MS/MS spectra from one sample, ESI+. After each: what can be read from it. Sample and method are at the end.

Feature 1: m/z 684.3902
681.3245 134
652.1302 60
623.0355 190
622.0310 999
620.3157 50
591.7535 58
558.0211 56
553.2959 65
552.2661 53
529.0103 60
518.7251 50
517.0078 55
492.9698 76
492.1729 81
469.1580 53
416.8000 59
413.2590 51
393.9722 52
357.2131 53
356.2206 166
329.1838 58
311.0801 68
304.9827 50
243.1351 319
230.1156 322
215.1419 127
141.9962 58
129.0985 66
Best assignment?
Composition C31H54N7O10+; not identified further. A better scan would help confirm this. Much of the strong signal is not assigned to this ion. RT = 3.1 min

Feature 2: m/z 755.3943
755.3887 104 C33H55N8O12+ (precursor)
644.0110 126
622.0338 377
602.0218 77
535.1827 74 C26H31O12+
527.2491 131 C26H39O11+
472.2383 143
455.2039 110
441.2590 191
440.2567 660
423.1289 73 C20H23O10+
355.1615 81
330.9990 79
316.1554 91
309.1628 112
275.1677 74
230.1567 84
229.2350 74
229.1539 999 C11H21N2O3+
226.1156 222
213.1067 148
212.1039 672
204.0770 81 C10H10N3O2+
203.0665 81
195.0735 104
184.1079 90 C8H14N3O2+
170.1370 77
167.0825 106
What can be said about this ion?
Likely formula C33H54N8O12 ([M+H]+, ion C33H55N8O12+). A better scan would help confirm this. Confidence 0.76. RT = 3.2 min

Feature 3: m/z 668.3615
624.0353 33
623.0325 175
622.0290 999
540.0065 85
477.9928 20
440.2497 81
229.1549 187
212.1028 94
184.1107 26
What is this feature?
Likely formula C30H49N7O10 ([M+H]+, ion C30H50N7O10+). Much of the strong signal is not assigned to this ion. RT = 3.2 min

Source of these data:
Mass spectrometer: maXis
Run type: blank
Method: maXis Q-TOF, C18, positive ESI
Title: 3DAtta texana fungus garden
Keywords: Atta texana, Fungus-growing Atta texana
